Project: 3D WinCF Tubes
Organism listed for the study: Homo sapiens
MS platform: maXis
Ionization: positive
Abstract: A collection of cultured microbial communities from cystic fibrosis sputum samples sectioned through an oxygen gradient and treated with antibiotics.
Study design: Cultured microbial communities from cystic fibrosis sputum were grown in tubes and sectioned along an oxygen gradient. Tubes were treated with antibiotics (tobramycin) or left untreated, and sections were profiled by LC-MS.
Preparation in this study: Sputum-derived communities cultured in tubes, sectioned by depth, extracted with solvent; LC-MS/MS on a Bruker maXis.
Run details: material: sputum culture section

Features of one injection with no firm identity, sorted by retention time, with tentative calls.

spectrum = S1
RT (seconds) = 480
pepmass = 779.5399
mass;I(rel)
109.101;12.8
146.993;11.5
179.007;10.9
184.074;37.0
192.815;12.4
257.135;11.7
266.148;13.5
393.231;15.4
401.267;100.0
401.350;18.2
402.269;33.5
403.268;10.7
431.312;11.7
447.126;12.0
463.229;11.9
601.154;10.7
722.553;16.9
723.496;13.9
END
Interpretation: Fragments with one fitting formula: 109.101 C8H13+. Formula: undetermined. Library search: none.

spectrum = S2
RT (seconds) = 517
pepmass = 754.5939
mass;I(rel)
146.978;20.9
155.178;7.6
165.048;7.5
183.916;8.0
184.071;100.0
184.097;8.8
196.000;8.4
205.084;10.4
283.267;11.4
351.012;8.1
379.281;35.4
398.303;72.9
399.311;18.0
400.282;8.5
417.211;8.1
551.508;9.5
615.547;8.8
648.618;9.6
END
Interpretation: Ion formula probably C43H82N2O6P+. What was isolated is the M+1 isotope of that ion. Confidence 0.65.

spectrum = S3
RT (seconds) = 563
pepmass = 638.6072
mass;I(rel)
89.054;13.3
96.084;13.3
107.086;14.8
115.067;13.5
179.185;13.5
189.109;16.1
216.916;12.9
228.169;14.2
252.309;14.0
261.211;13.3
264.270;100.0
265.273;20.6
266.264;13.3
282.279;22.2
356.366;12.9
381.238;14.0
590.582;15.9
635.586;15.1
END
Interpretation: Ion formula probably C40H80NO4+. Much of the strong signal is not assigned to this ion.
